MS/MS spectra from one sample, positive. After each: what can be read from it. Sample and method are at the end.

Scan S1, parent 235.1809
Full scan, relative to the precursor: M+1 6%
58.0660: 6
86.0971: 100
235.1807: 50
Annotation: Likely formula C14H22N2O ([M+H]+, ion C14H23N2O+). Estimated probability 0.81. RT = 5.3 min.
Fragment ions: 58.0660 C3H8N+; 86.0971 C5H12N+; 235.1807 precursor

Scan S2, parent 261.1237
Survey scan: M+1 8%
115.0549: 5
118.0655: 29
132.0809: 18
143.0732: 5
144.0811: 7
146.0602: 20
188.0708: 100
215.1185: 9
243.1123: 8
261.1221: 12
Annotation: Tentatively 3-(1H-indol-3-yl)-2-(2-oxopropylamino)propanoic acid, CC(=O)CNC(Cc1c[nH]c2ccccc12)C(=O)O or a related isomer (C14H16N2O3, [M+H]+). Estimated probability 0.51. RT = 4.7 min.
Possible structures for C14H16N2O3 [M+H]+ (probability): 3-(1H-indol-3-yl)-2-(2-oxopropylamino)propanoic acid, CC(=O)CNC(Cc1c[nH]c2ccccc12)C(=O)O: 33%; something else: 67%
Fragment ions: 115.0549 C9H7+; 118.0655 C8H8N+; 132.0809 C9H10N+; 144.0811 C10H10N+; 146.0602 C9H8NO+; 188.0708 C11H10NO2+ loss of C3H7NO; 215.1185 C13H15N2O+ loss of CH2O2; 243.1123 C14H15N2O2+ loss of H2O; 261.1221 precursor

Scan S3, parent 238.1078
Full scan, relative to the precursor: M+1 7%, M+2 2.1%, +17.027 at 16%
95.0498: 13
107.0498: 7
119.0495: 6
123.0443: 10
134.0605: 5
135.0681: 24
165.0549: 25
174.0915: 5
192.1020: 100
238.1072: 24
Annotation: Tentatively 3-(4-hydroxyphenyl)-2-(2-oxopropylamino)propanoic acid, CC(=O)CNC(Cc1ccc(O)cc1)C(=O)O or a related isomer (C12H15NO4, [M+H]+). Estimated probability 0.51. RT = 5.2 min.
Possible structures for C12H15NO4 [M+H]+ (probability): 3-(4-hydroxyphenyl)-2-(2-oxopropylamino)propanoic acid, CC(=O)CNC(Cc1ccc(O)cc1)C(=O)O: 37%; something else: 63%
Fragment ions: 95.0498 C6H7O+; 107.0498 C7H7O+; 119.0495 C8H7O+; 123.0443 C7H7O2+; 134.0605 C8H8NO+; 135.0681 C8H9NO+•; 165.0549 C9H9O3+ loss of C3H7NO; 174.0915 C11H12NO+ loss of CH2O2 + H2O; 192.1020 C11H14NO2+ loss of CH2O2; 238.1072 precursor

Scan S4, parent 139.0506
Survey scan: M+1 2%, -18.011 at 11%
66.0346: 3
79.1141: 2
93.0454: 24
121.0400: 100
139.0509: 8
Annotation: Likely Urocanic acid, O=C(O)C=Cc1cnc[nH]1 or a close isomer (C6H6N2O2, [M+H]+). Estimated probability 0.73. RT = 5.2 min.
Possible structures for C6H6N2O2 [M+H]+ (probability): Urocanic acid, O=C(O)C=Cc1cnc[nH]1: 39%; something else: 61%
Fragment ions: 93.0454 C5H5N2+ loss of CH2O2; 121.0400 C6H5N2O+ loss of H2O; 139.0509 precursor

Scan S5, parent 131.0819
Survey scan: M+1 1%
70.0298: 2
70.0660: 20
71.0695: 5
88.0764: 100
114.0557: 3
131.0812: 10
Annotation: [M+H]+ of C5H10N2O2, probably morpholine-4-carboxamide, NC(=O)N1CCOCC1. Estimated probability 0.72. RT = 4.3 min.
Possible structures for C5H10N2O2 [M+H]+ (probability): morpholine-4-carboxamide, NC(=O)N1CCOCC1: 72%; something else: 28%
Fragment ions: 70.0660 C4H8N+ loss of CH3NO2; 88.0764 C4H10NO+ loss of HNCO; 131.0812 precursor

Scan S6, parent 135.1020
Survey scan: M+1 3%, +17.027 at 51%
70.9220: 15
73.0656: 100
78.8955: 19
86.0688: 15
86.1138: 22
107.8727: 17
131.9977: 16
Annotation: Likely formula C6H14O3 ([M+H]+, ion C6H15O3+). Much of the strong signal is not assigned to this ion. RT = 4.4 min

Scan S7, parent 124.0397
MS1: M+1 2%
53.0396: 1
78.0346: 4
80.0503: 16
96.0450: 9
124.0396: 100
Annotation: [M+H]+ of C6H5NO2, probably nicotinic acid, O=C(O)c1cccnc1. Estimated probability 0.87. RT = 5.1 min.
Possible structures for C6H5NO2 [M+H]+ (probability): nicotinic acid, O=C(O)c1cccnc1: 87%; something else: 13%
Fragment ions: 53.0396 C4H5+ loss of C2HNO2; 78.0346 C5H4N+ loss of CH2O2; 80.0503 C5H6N+ loss of CO2; 96.0450 C5H6NO+ loss of CO; 124.0396 precursor

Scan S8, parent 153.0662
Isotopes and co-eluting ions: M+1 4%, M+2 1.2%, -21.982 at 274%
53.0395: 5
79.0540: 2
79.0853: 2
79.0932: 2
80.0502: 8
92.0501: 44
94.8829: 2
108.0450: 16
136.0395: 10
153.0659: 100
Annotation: [M+H]+ of C7H8N2O2, probably N1-Methyl-4-pyridone-3-carboxamide, Cn1ccc(=O)c(C(N)=O)c1. Likely class: Pyridines and derivatives. Estimated probability 0.74. RT = 4.7 min.
Possible structures for C7H8N2O2 [M+H]+ (probability): N1-Methyl-4-pyridone-3-carboxamide, Cn1ccc(=O)c(C(N)=O)c1: 74%; N1-Methyl-2-pyridone-5-carboxamide, Cn1cc(C(N)=O)ccc1=O: 19%; something else: 7%
Fragment ions: 53.0395 C4H5+; 80.0502 C5H6N+ loss of C2H3NO2; 92.0501 C6H6N+ loss of CH3NO2; 108.0450 C6H6NO+ loss of CH3NO; 136.0395 C7H6NO2+ loss of NH3; 153.0659 precursor

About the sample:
Source: Homo sapiens
Instrument: Thermo Q Exactive HF hybrid Orbitrap
Clinical group: peanut allergic
Material: feces
Time: infancy
Run details: chromatography: HILIC; SeQuant ZIC-pHILIC (150 x 2.1 mm,5um); allergic infant: Allergic infant
Project: Stool global metabolite levels in peanut allergy (Part 2)
